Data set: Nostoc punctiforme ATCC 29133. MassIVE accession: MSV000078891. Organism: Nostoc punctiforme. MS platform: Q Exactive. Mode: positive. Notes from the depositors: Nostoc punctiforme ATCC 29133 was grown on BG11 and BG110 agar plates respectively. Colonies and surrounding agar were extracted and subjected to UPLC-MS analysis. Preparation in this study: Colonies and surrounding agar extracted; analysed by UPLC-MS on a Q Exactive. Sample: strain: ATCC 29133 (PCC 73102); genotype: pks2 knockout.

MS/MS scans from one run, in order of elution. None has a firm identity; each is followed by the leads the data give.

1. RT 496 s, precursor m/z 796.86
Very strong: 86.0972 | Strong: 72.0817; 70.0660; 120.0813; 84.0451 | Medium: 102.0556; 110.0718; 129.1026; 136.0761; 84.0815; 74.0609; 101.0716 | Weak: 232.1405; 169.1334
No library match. No confident formula. Fragments with one fitting formula: 136.0761 C8H10NO+, 102.0556 C4H8NO2+, 101.0716 C4H9N2O+, 86.0972 C5H12N+, 84.0815 C5H10N+, 84.0451 C4H6NO+, 74.0609 C3H8NO+, 72.0817 C4H10N+, 70.0660 C4H8N+. Commonly read as 136.0761 (tyrosine immonium), 86.0972 (leucine or isoleucine immonium), 84.0451 (glutamate or glutamine fragment), though other structures fit.

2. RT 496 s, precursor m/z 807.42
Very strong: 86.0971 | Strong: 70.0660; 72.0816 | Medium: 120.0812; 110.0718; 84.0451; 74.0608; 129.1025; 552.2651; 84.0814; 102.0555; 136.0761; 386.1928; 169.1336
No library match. No confident formula. Fragments with one fitting formula: 136.0761 C8H10NO+, 102.0555 C4H8NO2+, 86.0971 C5H12N+, 84.0814 C5H10N+, 84.0451 C4H6NO+, 74.0608 C3H8NO+, 72.0816 C4H10N+, 70.0660 C4H8N+. Commonly read as 86.0971 (leucine or isoleucine immonium), 84.0451 (glutamate or glutamine fragment), 70.0660 (proline immonium), though other structures fit.

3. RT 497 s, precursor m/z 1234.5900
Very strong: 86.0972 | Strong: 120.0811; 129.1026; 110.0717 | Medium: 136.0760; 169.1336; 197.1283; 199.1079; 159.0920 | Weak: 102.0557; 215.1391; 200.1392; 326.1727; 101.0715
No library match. No confident formula. Fragments with one fitting formula: 159.0920 C10H11N2+, 136.0760 C8H10NO+, 110.0717 C5H8N3+, 102.0557 C4H8NO2+, 101.0715 C4H9N2O+, 86.0972 C5H12N+. Commonly read as 136.0760 (tyrosine immonium), 110.0717 (histidine immonium), 86.0972 (leucine or isoleucine immonium), though other structures fit.

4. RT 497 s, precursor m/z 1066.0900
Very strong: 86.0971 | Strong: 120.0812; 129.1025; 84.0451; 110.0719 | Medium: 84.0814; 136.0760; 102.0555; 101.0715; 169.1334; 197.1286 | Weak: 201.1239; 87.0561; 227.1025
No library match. No confident formula. Fragments with one fitting formula: 136.0760 C8H10NO+, 102.0555 C4H8NO2+, 101.0715 C4H9N2O+, 87.0561 C3H7N2O+, 86.0971 C5H12N+, 84.0814 C5H10N+, 84.0451 C4H6NO+. Commonly read as 136.0760 (tyrosine immonium), 86.0971 (leucine or isoleucine immonium), 84.0814 (lysine or pipecolate immonium), though other structures fit.

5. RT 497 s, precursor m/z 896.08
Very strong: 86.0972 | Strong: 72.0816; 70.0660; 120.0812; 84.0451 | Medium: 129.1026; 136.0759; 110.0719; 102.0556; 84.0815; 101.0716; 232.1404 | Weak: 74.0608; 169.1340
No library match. No confident formula. Fragments with one fitting formula: 169.1340 C9H17N2O+, 136.0759 C8H10NO+, 102.0556 C4H8NO2+, 101.0716 C4H9N2O+, 86.0972 C5H12N+, 84.0815 C5H10N+, 84.0451 C4H6NO+, 74.0608 C3H8NO+, 72.0816 C4H10N+, 70.0660 C4H8N+. Commonly read as 136.0759 (tyrosine immonium), 86.0972 (leucine or isoleucine immonium), 84.0815 (lysine or pipecolate immonium), though other structures fit.

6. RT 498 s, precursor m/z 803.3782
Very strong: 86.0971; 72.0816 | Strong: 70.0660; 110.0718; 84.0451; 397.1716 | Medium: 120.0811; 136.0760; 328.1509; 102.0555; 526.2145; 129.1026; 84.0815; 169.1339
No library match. No confident formula. Fragments with one fitting formula: 169.1339 C9H17N2O+, 136.0760 C8H10NO+, 102.0555 C4H8NO2+, 86.0971 C5H12N+, 84.0815 C5H10N+, 84.0451 C4H6NO+, 72.0816 C4H10N+, 70.0660 C4H8N+. Commonly read as 136.0760 (tyrosine immonium), 86.0971 (leucine or isoleucine immonium), 84.0815 (lysine or pipecolate immonium), though other structures fit.

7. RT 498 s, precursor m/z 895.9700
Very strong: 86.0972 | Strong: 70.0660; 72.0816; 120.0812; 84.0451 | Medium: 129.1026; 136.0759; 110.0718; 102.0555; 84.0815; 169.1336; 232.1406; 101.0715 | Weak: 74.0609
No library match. No confident formula. Fragments with one fitting formula: 136.0759 C8H10NO+, 110.0718 C5H8N3+, 102.0555 C4H8NO2+, 101.0715 C4H9N2O+, 86.0972 C5H12N+, 84.0815 C5H10N+, 84.0451 C4H6NO+, 74.0609 C3H8NO+, 72.0816 C4H10N+, 70.0660 C4H8N+. Commonly read as 136.0759 (tyrosine immonium), 110.0718 (histidine immonium), 86.0972 (leucine or isoleucine immonium), though other structures fit.

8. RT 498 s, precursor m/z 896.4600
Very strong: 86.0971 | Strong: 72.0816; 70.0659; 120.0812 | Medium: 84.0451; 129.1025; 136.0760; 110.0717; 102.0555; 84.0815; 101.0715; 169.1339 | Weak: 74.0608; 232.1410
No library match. No confident formula. Fragments with one fitting formula: 136.0760 C8H10NO+, 110.0717 C5H8N3+, 102.0555 C4H8NO2+, 101.0715 C4H9N2O+, 86.0971 C5H12N+, 84.0815 C5H10N+, 84.0451 C4H6NO+, 74.0608 C3H8NO+, 72.0816 C4H10N+, 70.0659 C4H8N+. Commonly read as 136.0760 (tyrosine immonium), 110.0717 (histidine immonium), 86.0971 (leucine or isoleucine immonium), though other structures fit.

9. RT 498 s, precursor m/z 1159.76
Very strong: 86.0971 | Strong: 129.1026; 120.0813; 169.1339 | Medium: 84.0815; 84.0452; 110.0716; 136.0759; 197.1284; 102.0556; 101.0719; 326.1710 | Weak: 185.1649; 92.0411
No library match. No confident formula. Fragments with one fitting formula: 169.1339 C9H17N2O+, 136.0759 C8H10NO+, 110.0716 C5H8N3+, 102.0556 C4H8NO2+, 101.0719 C4H9N2O+, 86.0971 C5H12N+, 84.0815 C5H10N+, 84.0452 C4H6NO+. Commonly read as 136.0759 (tyrosine immonium), 110.0716 (histidine immonium), 86.0971 (leucine or isoleucine immonium), though other structures fit.

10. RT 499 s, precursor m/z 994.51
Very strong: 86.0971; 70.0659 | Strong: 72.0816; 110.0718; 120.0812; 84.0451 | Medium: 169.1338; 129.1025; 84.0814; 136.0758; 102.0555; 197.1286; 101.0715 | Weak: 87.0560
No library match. No confident formula. Fragments with one fitting formula: 110.0718 C5H8N3+, 102.0555 C4H8NO2+, 101.0715 C4H9N2O+, 87.0560 C3H7N2O+, 86.0971 C5H12N+, 84.0814 C5H10N+, 84.0451 C4H6NO+, 72.0816 C4H10N+, 70.0659 C4H8N+. Commonly read as 110.0718 (histidine immonium), 86.0971 (leucine or isoleucine immonium), 84.0814 (lysine or pipecolate immonium), though other structures fit.

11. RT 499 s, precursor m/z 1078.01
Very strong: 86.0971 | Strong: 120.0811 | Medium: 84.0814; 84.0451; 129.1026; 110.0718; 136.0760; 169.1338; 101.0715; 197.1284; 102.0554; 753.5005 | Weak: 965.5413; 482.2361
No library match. No confident formula. Fragments with one fitting formula: 136.0760 C8H10NO+, 102.0554 C4H8NO2+, 101.0715 C4H9N2O+, 86.0971 C5H12N+, 84.0814 C5H10N+, 84.0451 C4H6NO+. Commonly read as 136.0760 (tyrosine immonium), 86.0971 (leucine or isoleucine immonium), 84.0814 (lysine or pipecolate immonium), though other structures fit.

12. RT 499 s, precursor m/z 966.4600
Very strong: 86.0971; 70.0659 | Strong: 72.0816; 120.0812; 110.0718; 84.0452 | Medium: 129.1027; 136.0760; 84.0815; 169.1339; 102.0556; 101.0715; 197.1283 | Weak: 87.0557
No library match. No confident formula. Fragments with one fitting formula: 169.1339 C9H17N2O+, 136.0760 C8H10NO+, 102.0556 C4H8NO2+, 101.0715 C4H9N2O+, 87.0557 C3H7N2O+, 86.0971 C5H12N+, 84.0815 C5H10N+, 84.0452 C4H6NO+, 72.0816 C4H10N+, 70.0659 C4H8N+. Commonly read as 136.0760 (tyrosine immonium), 86.0971 (leucine or isoleucine immonium), 84.0815 (lysine or pipecolate immonium), though other structures fit.

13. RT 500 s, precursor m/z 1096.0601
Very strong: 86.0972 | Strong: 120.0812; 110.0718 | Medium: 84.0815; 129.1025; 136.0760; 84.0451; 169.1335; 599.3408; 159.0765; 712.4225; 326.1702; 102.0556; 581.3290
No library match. No confident formula. Fragments with one fitting formula: 159.0765 C6H11N2O3+, 136.0760 C8H10NO+, 102.0556 C4H8NO2+, 86.0972 C5H12N+, 84.0815 C5H10N+, 84.0451 C4H6NO+. Commonly read as 136.0760 (tyrosine immonium), 86.0972 (leucine or isoleucine immonium), 84.0815 (lysine or pipecolate immonium), though other structures fit.

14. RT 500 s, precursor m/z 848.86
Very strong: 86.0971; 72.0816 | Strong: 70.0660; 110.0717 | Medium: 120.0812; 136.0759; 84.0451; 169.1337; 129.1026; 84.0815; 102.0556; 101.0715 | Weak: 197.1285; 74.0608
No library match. No confident formula. Fragments with one fitting formula: 136.0759 C8H10NO+, 110.0717 C5H8N3+, 102.0556 C4H8NO2+, 101.0715 C4H9N2O+, 86.0971 C5H12N+, 84.0815 C5H10N+, 84.0451 C4H6NO+, 74.0608 C3H8NO+, 72.0816 C4H10N+, 70.0660 C4H8N+. Commonly read as 136.0759 (tyrosine immonium), 110.0717 (histidine immonium), 86.0971 (leucine or isoleucine immonium), though other structures fit.

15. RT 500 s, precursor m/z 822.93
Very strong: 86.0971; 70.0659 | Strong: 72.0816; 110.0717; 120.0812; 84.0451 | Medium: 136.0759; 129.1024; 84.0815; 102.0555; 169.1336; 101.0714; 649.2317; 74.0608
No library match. No confident formula. Fragments with one fitting formula: 136.0759 C8H10NO+, 110.0717 C5H8N3+, 102.0555 C4H8NO2+, 101.0714 C4H9N2O+, 86.0971 C5H12N+, 84.0815 C5H10N+, 84.0451 C4H6NO+, 74.0608 C3H8NO+, 72.0816 C4H10N+, 70.0659 C4H8N+. Commonly read as 136.0759 (tyrosine immonium), 110.0717 (histidine immonium), 86.0971 (leucine or isoleucine immonium), though other structures fit.

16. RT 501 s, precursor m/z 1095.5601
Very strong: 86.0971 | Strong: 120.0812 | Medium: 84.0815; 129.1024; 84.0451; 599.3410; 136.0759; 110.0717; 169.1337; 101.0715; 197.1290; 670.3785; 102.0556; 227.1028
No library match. No confident formula. Fragments with one fitting formula: 136.0759 C8H10NO+, 110.0717 C5H8N3+, 102.0556 C4H8NO2+, 101.0715 C4H9N2O+, 86.0971 C5H12N+, 84.0815 C5H10N+, 84.0451 C4H6NO+. Commonly read as 136.0759 (tyrosine immonium), 110.0717 (histidine immonium), 86.0971 (leucine or isoleucine immonium), though other structures fit.

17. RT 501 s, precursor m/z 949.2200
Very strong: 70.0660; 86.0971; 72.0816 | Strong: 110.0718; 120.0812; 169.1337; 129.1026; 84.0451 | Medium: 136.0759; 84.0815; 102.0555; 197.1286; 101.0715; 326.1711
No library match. No confident formula. Fragments with one fitting formula: 136.0759 C8H10NO+, 110.0718 C5H8N3+, 102.0555 C4H8NO2+, 101.0715 C4H9N2O+, 86.0971 C5H12N+, 84.0815 C5H10N+, 84.0451 C4H6NO+, 72.0816 C4H10N+, 70.0660 C4H8N+. Commonly read as 136.0759 (tyrosine immonium), 110.0718 (histidine immonium), 86.0971 (leucine or isoleucine immonium), though other structures fit.

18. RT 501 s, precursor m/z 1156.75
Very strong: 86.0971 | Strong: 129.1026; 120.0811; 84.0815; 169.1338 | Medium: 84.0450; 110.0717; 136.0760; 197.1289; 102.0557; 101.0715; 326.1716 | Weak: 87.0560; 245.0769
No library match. No confident formula. Fragments with one fitting formula: 136.0760 C8H10NO+, 110.0717 C5H8N3+, 102.0557 C4H8NO2+, 101.0715 C4H9N2O+, 87.0560 C3H7N2O+, 86.0971 C5H12N+, 84.0815 C5H10N+, 84.0450 C4H6NO+. Commonly read as 136.0760 (tyrosine immonium), 110.0717 (histidine immonium), 86.0971 (leucine or isoleucine immonium), though other structures fit.

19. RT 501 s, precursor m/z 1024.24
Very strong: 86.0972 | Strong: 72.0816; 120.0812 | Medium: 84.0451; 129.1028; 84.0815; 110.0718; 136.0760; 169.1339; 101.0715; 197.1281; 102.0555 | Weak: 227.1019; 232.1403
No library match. No confident formula. Fragments with one fitting formula: 136.0760 C8H10NO+, 102.0555 C4H8NO2+, 101.0715 C4H9N2O+, 86.0972 C5H12N+, 84.0815 C5H10N+, 84.0451 C4H6NO+, 72.0816 C4H10N+. Commonly read as 136.0760 (tyrosine immonium), 86.0972 (leucine or isoleucine immonium), 84.0815 (lysine or pipecolate immonium), though other structures fit.

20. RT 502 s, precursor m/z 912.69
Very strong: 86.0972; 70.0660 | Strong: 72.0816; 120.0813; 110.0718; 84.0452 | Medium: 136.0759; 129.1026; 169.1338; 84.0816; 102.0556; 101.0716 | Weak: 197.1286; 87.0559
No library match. No confident formula. Fragments with one fitting formula: 136.0759 C8H10NO+, 102.0556 C4H8NO2+, 101.0716 C4H9N2O+, 87.0559 C3H7N2O+, 86.0972 C5H12N+, 84.0816 C5H10N+, 84.0452 C4H6NO+, 72.0816 C4H10N+, 70.0660 C4H8N+. Commonly read as 136.0759 (tyrosine immonium), 86.0972 (leucine or isoleucine immonium), 84.0816 (lysine or pipecolate immonium), though other structures fit.

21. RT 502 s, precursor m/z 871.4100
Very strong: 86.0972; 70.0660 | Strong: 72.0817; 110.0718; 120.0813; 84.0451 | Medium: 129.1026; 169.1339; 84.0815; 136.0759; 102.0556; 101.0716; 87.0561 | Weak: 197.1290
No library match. No confident formula. Fragments with one fitting formula: 169.1339 C9H17N2O+, 136.0759 C8H10NO+, 102.0556 C4H8NO2+, 101.0716 C4H9N2O+, 87.0561 C3H7N2O+, 86.0972 C5H12N+, 84.0815 C5H10N+, 84.0451 C4H6NO+, 72.0817 C4H10N+, 70.0660 C4H8N+. Commonly read as 136.0759 (tyrosine immonium), 86.0972 (leucine or isoleucine immonium), 84.0815 (lysine or pipecolate immonium), though other structures fit.

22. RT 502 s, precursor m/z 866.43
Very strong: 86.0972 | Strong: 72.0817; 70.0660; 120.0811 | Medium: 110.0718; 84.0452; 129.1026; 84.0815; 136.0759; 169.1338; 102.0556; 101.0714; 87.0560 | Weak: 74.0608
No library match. No confident formula. Fragments with one fitting formula: 136.0759 C8H10NO+, 102.0556 C4H8NO2+, 101.0714 C4H9N2O+, 87.0560 C3H7N2O+, 86.0972 C5H12N+, 84.0815 C5H10N+, 84.0452 C4H6NO+, 74.0608 C3H8NO+, 72.0817 C4H10N+, 70.0660 C4H8N+. Commonly read as 136.0759 (tyrosine immonium), 86.0972 (leucine or isoleucine immonium), 84.0815 (lysine or pipecolate immonium), though other structures fit.

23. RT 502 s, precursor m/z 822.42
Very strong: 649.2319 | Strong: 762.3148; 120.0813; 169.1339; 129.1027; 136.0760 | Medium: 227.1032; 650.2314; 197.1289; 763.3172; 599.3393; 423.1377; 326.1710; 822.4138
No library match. No confident formula. Fragments with one fitting formula: 169.1339 C9H17N2O+, 136.0760 C8H10NO+. Commonly read as 136.0760 (tyrosine immonium), though other structures fit.

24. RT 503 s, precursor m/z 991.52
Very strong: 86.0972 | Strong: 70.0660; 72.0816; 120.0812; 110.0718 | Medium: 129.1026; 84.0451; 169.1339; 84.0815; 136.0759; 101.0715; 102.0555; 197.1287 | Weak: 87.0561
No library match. No confident formula. Fragments with one fitting formula: 169.1339 C9H17N2O+, 102.0555 C4H8NO2+, 101.0715 C4H9N2O+, 87.0561 C3H7N2O+, 86.0972 C5H12N+, 84.0815 C5H10N+, 84.0451 C4H6NO+, 72.0816 C4H10N+, 70.0660 C4H8N+. Commonly read as 86.0972 (leucine or isoleucine immonium), 84.0815 (lysine or pipecolate immonium), 84.0451 (glutamate or glutamine fragment), though other structures fit.

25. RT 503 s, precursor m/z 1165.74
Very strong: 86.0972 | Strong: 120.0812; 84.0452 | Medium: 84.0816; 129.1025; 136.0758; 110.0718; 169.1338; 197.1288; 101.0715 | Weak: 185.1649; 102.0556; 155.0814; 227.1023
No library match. No confident formula. Fragments with one fitting formula: 102.0556 C4H8NO2+, 101.0715 C4H9N2O+, 86.0972 C5H12N+, 84.0816 C5H10N+, 84.0452 C4H6NO+. Commonly read as 86.0972 (leucine or isoleucine immonium), 84.0816 (lysine or pipecolate immonium), 84.0452 (glutamate or glutamine fragment), though other structures fit.

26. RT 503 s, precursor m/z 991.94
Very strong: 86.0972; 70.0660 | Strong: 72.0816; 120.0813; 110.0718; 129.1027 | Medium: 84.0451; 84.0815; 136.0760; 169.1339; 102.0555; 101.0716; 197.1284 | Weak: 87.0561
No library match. No confident formula. Fragments with one fitting formula: 136.0760 C8H10NO+, 102.0555 C4H8NO2+, 101.0716 C4H9N2O+, 87.0561 C3H7N2O+, 86.0972 C5H12N+, 84.0815 C5H10N+, 84.0451 C4H6NO+, 72.0816 C4H10N+, 70.0660 C4H8N+. Commonly read as 136.0760 (tyrosine immonium), 86.0972 (leucine or isoleucine immonium), 84.0815 (lysine or pipecolate immonium), though other structures fit.

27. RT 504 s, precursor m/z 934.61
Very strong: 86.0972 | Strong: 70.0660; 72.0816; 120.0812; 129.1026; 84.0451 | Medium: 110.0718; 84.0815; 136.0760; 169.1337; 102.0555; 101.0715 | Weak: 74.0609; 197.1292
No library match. No confident formula. Fragments with one fitting formula: 136.0760 C8H10NO+, 102.0555 C4H8NO2+, 101.0715 C4H9N2O+, 86.0972 C5H12N+, 84.0815 C5H10N+, 84.0451 C4H6NO+, 74.0609 C3H8NO+, 72.0816 C4H10N+, 70.0660 C4H8N+. Commonly read as 136.0760 (tyrosine immonium), 86.0972 (leucine or isoleucine immonium), 84.0815 (lysine or pipecolate immonium), though other structures fit.

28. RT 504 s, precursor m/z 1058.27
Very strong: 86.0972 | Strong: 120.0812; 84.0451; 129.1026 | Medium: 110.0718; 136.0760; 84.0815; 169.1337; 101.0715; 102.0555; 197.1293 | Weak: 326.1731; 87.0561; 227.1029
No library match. No confident formula. Fragments with one fitting formula: 136.0760 C8H10NO+, 102.0555 C4H8NO2+, 101.0715 C4H9N2O+, 87.0561 C3H7N2O+, 86.0972 C5H12N+, 84.0815 C5H10N+, 84.0451 C4H6NO+. Commonly read as 136.0760 (tyrosine immonium), 86.0972 (leucine or isoleucine immonium), 84.0815 (lysine or pipecolate immonium), though other structures fit.

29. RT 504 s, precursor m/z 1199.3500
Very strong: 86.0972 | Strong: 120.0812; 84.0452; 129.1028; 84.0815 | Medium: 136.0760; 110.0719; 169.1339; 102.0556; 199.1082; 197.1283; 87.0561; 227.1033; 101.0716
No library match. No confident formula. Fragments with one fitting formula: 169.1339 C9H17N2O+, 136.0760 C8H10NO+, 102.0556 C4H8NO2+, 101.0716 C4H9N2O+, 87.0561 C3H7N2O+, 86.0972 C5H12N+, 84.0815 C5H10N+, 84.0452 C4H6NO+. Commonly read as 136.0760 (tyrosine immonium), 86.0972 (leucine or isoleucine immonium), 84.0815 (lysine or pipecolate immonium), though other structures fit.
